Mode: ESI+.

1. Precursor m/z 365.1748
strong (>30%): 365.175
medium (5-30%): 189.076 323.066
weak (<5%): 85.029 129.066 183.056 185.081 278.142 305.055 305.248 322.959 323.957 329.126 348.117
Tentative composition C15H29N2O6S+. A better scan would help confirm this. Collision energy 15.

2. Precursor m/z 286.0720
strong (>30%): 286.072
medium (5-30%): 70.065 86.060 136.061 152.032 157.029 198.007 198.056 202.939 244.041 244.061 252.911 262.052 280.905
Composition C10H17NNaO5S+; not identified further. A better scan would help confirm this. Collision energy 30.

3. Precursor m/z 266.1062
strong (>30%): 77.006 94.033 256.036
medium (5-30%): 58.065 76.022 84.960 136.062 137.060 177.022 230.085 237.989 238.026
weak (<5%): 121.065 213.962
Fragments with one fitting formula: 136.062 C5H6N5+, 58.065 C3H8N+. Collision energy 25.

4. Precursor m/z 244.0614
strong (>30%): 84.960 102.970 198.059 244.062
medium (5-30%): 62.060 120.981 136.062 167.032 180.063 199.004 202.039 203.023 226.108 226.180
Neutral losses: C2H7N to 199.004. Fragments with one fitting formula: 136.062 C5H6N5+, 62.060 C2H8NO+. Collision energy 20.

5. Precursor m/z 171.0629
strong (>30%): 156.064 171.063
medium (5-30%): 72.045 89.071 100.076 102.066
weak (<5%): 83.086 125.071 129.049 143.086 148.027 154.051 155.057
Tentative composition C6H12NaO4+. The call may need more than this one scan. Collision energy 20.

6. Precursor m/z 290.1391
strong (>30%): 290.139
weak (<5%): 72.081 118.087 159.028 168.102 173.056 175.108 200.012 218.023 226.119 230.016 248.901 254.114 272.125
C16H20NO4+; most likely C16H19NO4 as [M+H]+. No structure assigned. Collision energy 10.

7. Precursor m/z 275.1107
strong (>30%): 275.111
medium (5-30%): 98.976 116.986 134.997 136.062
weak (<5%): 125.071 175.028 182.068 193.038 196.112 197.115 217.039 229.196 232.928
Fragments with one fitting formula: 136.062 C5H6N5+, 125.071 C6H9N2O+. Possible markers: 136.062 (protonated adenine). Collision energy 20.

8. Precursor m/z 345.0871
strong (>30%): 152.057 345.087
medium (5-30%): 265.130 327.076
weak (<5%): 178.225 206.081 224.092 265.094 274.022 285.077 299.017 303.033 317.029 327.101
Neutral losses: H2O to 327.076, SO3 to 265.130. Collision energy 15.

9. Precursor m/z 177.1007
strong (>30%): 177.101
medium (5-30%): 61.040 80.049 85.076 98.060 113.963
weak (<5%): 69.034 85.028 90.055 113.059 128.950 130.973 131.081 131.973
Fragments with one fitting formula: 98.060 C5H8NO+, 85.076 C4H9N2+, 80.049 C5H6N+, 69.034 C4H5O+. Collision energy 20.

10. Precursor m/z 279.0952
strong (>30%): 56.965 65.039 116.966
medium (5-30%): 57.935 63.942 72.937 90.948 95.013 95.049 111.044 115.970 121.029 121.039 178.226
Composition C11H16N2NaO5+; not identified further. A better scan would help confirm this. Much of the strong signal is not assigned to this ion. Collision energy 80.

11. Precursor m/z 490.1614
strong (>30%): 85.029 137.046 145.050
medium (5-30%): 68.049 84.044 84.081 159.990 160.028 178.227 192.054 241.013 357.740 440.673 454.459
Fragments with one fitting formula: 145.050 C6H9O4+, 137.046 C5H5N4O+, 85.029 C4H5O2+, 84.081 C5H10N+, 84.044 C4H6NO+, 68.049 C4H6N+. Collision energy 60.

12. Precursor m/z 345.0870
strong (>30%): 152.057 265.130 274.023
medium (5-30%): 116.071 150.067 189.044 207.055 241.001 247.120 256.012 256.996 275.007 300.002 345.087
Neutral losses: SO3 to 265.130. Fragments with one fitting formula: 116.071 C5H10NO2+. Collision energy 25.

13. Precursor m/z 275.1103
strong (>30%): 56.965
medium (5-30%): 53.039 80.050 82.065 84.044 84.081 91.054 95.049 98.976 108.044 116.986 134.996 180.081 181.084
Fragments with one fitting formula: 108.044 C6H6NO+, 95.049 C6H7O+, 91.054 C7H7+, 84.081 C5H10N+, 84.044 C4H6NO+, 82.065 C5H8N+, 80.050 C5H6N+, 53.039 C4H5+. Collision energy 80.

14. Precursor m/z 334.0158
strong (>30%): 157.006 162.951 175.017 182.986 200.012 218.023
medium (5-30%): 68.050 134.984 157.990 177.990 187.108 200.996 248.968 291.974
Fragments with one fitting formula: 68.050 C4H6N+. Collision energy 25.

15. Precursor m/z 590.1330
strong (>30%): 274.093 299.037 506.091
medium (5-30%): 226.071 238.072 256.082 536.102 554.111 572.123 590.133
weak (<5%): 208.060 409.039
Formula candidates: C30H25ClN3O8+ 0.12. Neutral losses: H2O to 572.123. Collision energy 15.

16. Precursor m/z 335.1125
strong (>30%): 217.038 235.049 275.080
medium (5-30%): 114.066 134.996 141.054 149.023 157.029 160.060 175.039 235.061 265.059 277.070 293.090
Fragments with one fitting formula: 149.023 C8H5O3+, 141.054 C7H9O3+, 114.066 C4H8N3O+. Collision energy 15.

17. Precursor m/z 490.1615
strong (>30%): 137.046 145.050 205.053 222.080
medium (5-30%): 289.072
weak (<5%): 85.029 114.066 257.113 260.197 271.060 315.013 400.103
Fragments with one fitting formula: 145.050 C6H9O4+, 137.046 C5H5N4O+. Collision energy 25.

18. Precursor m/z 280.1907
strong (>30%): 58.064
Tentative composition C16H26NO3+. Collision energy 25.

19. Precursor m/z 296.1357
strong (>30%): 164.093 [C7H10N5+]
Composition C12H18N5O4+; not identified further. Collision energy 30.
Structure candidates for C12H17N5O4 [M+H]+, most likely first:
- N6,N6-Dimethyladenosine, CN(C)c1ncnc2c1ncn2C1OC(CO)C(O)C1O (20%)
- other (80%)

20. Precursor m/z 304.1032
strong (>30%): 128.071 [C6H10NO2+] 304.103 [C12H18NO8+ (precursor)]
medium (5-30%): 244.061
weak (<5%): 214.021 215.103 232.032 262.072 276.021
Tentative composition C12H18NO8+. Collision energy 10.

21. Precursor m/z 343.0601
strong (>30%): 167.028 [C7H7N2OS+]
medium (5-30%): 112.051 343.060 [C13H15N2O7S+ (precursor)]
C13H15N2O7S+; most likely C13H14N2O7S as [M+H]+. No structure assigned. Class: Organooxygen compounds. Collision energy 25.

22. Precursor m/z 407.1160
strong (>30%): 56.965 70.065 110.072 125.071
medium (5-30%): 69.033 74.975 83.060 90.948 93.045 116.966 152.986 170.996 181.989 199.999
Fragments with one fitting formula: 125.071 C6H9N2O+, 110.072 C5H8N3+, 93.045 C5H5N2+, 83.060 C4H7N2+, 70.065 C4H8N+, 69.033 C4H5O+. Possible markers: 110.072 (histidine immonium), 70.065 (proline immonium). Collision energy 80.

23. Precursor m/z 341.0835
strong (>30%): 74.023 [C2H4NO2+] 77.005 [C2H5OS+] 109.028 [C6H5O2+] 152.070 [C8H10NO2+]
medium (5-30%): 58.065 [C3H8N+] 118.032 [C4H8NOS+] 120.011 [C3H6NO2S+] 126.055 [C6H8NO2+] 127.039 [C6H7O3+] 138.055 [C7H8NO2+] 151.983 [C3H6NO2S2+] 184.042 [C8H10NO2S+] 202.053 [C8H12NO3S+] 238.986
Tentative composition C11H21N2O6S2+. Collision energy 50.

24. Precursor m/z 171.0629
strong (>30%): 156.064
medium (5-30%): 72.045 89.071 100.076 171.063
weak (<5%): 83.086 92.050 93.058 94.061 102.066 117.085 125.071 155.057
Tentative composition C6H12NaO4+. The call may need more than this one scan. Much of the strong signal is not assigned to this ion. Collision energy 25.

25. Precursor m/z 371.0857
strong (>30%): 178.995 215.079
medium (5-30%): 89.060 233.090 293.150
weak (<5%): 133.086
Formula candidates: C16H16N2NaO7+ 0.46. Fragments with one fitting formula: 89.060 C4H9O2+. Collision energy 20.

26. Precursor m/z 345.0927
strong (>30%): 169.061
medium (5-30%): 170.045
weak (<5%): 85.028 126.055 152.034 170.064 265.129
Formula candidates: C13H17N2O9+ 0.41. Neutral losses: C6H8O6 to 169.061. Fragments with one fitting formula: 169.061 C7H9N2O3+. Collision energy 30.

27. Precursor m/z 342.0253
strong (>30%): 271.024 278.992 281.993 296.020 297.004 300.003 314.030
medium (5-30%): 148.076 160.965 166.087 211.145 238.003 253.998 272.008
Neutral losses: CO to 314.030, CH3NO to 297.004, CH2O2 to 296.020. Collision energy 20.

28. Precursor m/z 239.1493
strong (>30%): 89.060 [C4H9O2+]
medium (5-30%): 133.086 [C6H13O3+] 150.055 156.993 176.071 193.097 216.980
weak (<5%): 70.065 214.955 220.944
Tentatively pentaethylene glycol, OCCOCCOCCOCCOCCO (C10H22O6, [M+H]+). Class: Organooxygen compounds. Collision energy 25.
Structure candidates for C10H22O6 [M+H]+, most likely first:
- pentaethylene glycol, OCCOCCOCCOCCOCCO (54%)
- other (46%)

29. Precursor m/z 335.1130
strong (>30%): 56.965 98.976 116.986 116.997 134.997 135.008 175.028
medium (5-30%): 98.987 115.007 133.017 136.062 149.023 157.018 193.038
Likely calcium adduct ion: CaC11H23N2O7+. Collision energy 60.

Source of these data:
Species named by the depositors: Homo sapiens
Title: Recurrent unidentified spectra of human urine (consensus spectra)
